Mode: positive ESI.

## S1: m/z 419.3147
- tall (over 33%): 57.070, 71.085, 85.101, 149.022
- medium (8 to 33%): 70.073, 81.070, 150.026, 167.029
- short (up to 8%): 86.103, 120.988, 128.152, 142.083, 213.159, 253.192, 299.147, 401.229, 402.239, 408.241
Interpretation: Candidate ion formulas, none certain: C26H43O4+ 0.82. Under C26H43O4+: main product ions: 149.022 C8H5O3+, 85.101 C6H13+, 81.070 C6H9+, 71.085 C5H11+, 57.070 C4H9+. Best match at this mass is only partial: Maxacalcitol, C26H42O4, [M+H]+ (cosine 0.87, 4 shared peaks). It comes off at 1103 s.

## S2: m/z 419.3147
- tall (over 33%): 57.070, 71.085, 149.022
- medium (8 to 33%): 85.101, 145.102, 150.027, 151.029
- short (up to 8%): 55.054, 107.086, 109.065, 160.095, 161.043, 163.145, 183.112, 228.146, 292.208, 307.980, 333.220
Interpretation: Candidate ion formulas, none certain: C26H43O4+ 0.82. Under C26H43O4+: main product ions: 149.022 C8H5O3+, 145.102 C11H13+, 85.101 C6H13+, 71.085 C5H11+, 57.070 C4H9+, 55.054 C4H7+. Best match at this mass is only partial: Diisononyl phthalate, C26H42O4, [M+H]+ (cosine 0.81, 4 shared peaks). It comes off at 1103 s.

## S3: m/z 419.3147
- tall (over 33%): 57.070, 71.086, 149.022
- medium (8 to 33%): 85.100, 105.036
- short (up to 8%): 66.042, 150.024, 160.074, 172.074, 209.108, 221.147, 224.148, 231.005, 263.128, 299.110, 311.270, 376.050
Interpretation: Likely formula C26H42O4 ([M+H]+, ion C26H43O4+). A better scan would help confirm this. It comes off at 1104 s.
Ranked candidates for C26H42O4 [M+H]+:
Diisononyl phthalate, CC(C)CCCCCCOC(=O)c1ccccc1C(=O)OCCCCCCC(C)C (7%)
Octyl decyl phthalate, CCCCCCCCCCOC(=O)c1ccccc1C(=O)OCCCCCCCC (5%)
CC(C)CCCCCCCCOC(=O)c1ccccc1C(=O)OCCCCC(C)C (3%)
Dinonyl phthalate, CCCCCCCCCOC(=O)c1ccccc1C(=O)OCCCCCCCCC (3%)
none of these (82%)
Annotated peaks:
57.070 C4H9+
71.086 C5H11+
85.100 C6H13+
263.128 C15H19O4+

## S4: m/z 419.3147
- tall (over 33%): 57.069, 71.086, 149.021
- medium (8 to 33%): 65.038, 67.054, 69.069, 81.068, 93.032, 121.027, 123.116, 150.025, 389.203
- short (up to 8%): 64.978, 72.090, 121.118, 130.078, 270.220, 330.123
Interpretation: The ion is C26H43O4+. A better scan would help confirm this. It comes off at 1104 s.

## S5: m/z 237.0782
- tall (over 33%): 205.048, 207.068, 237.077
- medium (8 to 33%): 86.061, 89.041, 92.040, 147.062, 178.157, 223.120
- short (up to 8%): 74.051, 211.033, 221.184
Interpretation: Reads as siloxane background ion. A better scan would help confirm this. It comes off at 1105 s.

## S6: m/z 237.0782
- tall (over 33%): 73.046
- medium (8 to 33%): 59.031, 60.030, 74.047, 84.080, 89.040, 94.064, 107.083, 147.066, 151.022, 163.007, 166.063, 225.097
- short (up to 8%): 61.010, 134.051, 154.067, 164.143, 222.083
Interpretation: Reads as siloxane background ion. A better scan would help confirm this. It comes off at 1105 s.

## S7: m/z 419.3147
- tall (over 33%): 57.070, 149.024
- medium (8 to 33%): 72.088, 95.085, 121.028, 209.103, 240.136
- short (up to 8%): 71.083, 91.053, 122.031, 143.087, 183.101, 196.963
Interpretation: [M+H]+ of C26H42O4; a weak lead is Diisononyl phthalate, CC(C)CCCCCCOC(=O)c1ccccc1C(=O)OCCCCCCC(C)C or something close to it. Likely class: Benzene and substituted derivatives. It comes off at 1106 s.
Ranked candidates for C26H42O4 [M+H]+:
Diisononyl phthalate, CC(C)CCCCCCOC(=O)c1ccccc1C(=O)OCCCCCCC(C)C (57%)
CC(C)CCCCCCCOC(=O)c1ccccc1C(=O)OCCCCCC(C)C (6%)
Dinonyl phthalate, CCCCCCCCCOC(=O)c1ccccc1C(=O)OCCCCCCCCC (5%)
Bis(3,5,5-trimethylhexyl) phthalate, CC(CCOC(=O)c1ccccc1C(=O)OCCC(C)CC(C)(C)C)CC(C)(C)C (5%)
CC(C)CCCCCCCCOC(=O)c1ccccc1C(=O)OCCCCC(C)C (4%)
none of these (23%)
Annotated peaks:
57.070 C4H9+
91.053 C7H7+
95.085 C7H11+
121.028 C7H5O2+
149.024 C8H5O3+
183.101 C10H15O3+
240.136 C13H20O4+•

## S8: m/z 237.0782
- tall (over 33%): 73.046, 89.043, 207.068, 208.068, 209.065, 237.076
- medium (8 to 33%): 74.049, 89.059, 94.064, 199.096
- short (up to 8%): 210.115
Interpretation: Likely magnesium adduct ion: MgC9H15N3OS+. It comes off at 1107 s.

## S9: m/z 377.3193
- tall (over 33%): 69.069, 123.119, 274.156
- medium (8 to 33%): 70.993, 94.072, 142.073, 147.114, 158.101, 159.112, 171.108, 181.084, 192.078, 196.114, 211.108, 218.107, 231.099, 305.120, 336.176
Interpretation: Small ions: 69.069 C5H9+. It comes off at 1107 s.

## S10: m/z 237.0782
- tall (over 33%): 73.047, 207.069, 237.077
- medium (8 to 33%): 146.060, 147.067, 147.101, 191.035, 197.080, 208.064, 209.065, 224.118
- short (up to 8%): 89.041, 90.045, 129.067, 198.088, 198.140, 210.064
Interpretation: Reads as siloxane background ion. A better scan would help confirm this. It comes off at 1108 s.

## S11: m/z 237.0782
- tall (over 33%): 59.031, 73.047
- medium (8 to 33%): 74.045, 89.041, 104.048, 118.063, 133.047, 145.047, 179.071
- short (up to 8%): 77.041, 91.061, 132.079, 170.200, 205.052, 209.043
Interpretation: Reads as siloxane background ion. It comes off at 1108 s.

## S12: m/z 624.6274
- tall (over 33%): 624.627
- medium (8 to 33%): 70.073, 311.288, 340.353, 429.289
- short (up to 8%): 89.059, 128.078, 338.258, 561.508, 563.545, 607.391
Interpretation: The ion is C40H82NO3+. A better scan would help confirm this. It comes off at 1109 s.

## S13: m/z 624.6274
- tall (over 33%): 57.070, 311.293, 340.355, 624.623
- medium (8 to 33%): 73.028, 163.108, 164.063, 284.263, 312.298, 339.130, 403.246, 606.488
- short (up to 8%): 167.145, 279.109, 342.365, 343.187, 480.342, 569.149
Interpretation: The ion is C40H82NO3+. A better scan would help confirm this. It comes off at 1109 s.

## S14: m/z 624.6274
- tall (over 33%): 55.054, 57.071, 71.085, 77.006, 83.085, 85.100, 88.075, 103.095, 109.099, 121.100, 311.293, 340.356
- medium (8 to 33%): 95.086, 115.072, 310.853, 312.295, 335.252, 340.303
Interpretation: Best ion formula, uncertain: C40H82NO3+. It comes off at 1109 s.
Annotated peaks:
55.054 C4H7+
57.071 C4H9+
71.085 C5H11+
83.085 C6H11+
95.086 C7H11+
121.100 C9H13+
311.293 C20H39O2+
340.356 C22H46NO+

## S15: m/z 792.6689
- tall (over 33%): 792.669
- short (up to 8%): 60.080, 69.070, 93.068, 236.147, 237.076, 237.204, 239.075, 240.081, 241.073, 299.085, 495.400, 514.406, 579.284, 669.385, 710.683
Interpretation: Best ion formula, uncertain: C48H90NO7+. It comes off at 1110 s.

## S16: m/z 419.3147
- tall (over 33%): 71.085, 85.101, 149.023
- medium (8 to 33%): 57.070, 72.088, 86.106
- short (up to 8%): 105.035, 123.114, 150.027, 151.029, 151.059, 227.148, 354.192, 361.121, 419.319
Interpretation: Candidate ion formulas, none certain: C26H43O4+ 0.84. If right, neutral C26H42O4, [M+H]+. Under C26H43O4+: fragment formulas: 149.023 C8H5O3+, 85.101 C6H13+, 71.085 C5H11+, 57.070 C4H9+. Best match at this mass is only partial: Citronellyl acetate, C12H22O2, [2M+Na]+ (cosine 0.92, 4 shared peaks). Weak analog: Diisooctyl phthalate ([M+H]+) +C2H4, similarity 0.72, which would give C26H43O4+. It comes off at 1110 s.

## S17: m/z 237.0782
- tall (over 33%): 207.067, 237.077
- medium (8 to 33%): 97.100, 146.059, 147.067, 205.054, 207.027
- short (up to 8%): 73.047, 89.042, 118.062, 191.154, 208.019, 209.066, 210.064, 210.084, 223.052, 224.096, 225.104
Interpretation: Reads as siloxane background ion. A better scan would help confirm this. It comes off at 1110 s.

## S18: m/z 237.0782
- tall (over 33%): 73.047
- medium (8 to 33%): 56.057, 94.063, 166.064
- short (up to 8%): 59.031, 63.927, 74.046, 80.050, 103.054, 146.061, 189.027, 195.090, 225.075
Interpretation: Reads as siloxane background ion. A better scan would help confirm this. It comes off at 1110 s.

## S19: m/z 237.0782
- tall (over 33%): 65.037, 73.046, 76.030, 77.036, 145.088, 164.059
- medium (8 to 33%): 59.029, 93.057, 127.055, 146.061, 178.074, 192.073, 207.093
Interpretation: Reads as siloxane background ion. A better scan would help confirm this. It comes off at 1111 s.

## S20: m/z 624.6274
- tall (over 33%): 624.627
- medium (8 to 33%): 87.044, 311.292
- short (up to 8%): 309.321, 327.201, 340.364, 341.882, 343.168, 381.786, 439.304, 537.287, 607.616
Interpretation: Best ion formula, uncertain: C40H82NO3+. It comes off at 1112 s.

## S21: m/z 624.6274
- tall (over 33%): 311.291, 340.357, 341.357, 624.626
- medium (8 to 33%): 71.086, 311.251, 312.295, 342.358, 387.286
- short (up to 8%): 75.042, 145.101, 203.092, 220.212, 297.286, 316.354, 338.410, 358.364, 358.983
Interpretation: The ion is C40H82NO3+. A better scan would help confirm this. It comes off at 1112 s.

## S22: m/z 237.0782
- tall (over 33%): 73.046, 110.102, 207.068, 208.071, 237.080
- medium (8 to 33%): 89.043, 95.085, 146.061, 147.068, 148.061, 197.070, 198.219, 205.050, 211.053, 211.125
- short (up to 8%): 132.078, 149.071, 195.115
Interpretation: Likely magnesium adduct ion: MgC9H15N3OS+. It comes off at 1112 s.

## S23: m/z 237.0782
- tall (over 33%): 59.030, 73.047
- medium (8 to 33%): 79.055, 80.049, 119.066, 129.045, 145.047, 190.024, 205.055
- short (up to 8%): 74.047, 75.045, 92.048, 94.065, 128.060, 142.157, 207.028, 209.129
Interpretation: Reads as siloxane background ion. It comes off at 1112 s.

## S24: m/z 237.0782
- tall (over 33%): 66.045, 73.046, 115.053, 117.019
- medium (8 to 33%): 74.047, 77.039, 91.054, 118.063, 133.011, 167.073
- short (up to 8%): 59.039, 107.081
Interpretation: Reads as siloxane background ion. A better scan would help confirm this. It comes off at 1113 s.

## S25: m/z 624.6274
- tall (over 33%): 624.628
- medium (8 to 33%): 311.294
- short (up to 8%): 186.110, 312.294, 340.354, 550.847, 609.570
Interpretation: Best ion formula, uncertain: C40H82NO3+. It comes off at 1114 s.

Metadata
The study covers: Tolypocladium inflatum, Tolypocladium geodes, Tolypocladium cylindrosporum, Tolypocladium tundrense
Mass spectrometer: 6545 Q-TOF LC/MS
Preparation in this study: Fungal extracts were prefractionated and further separated by HPLC; fractions analysed on an Agilent 6545 Q-TOF LC/MS.
Project: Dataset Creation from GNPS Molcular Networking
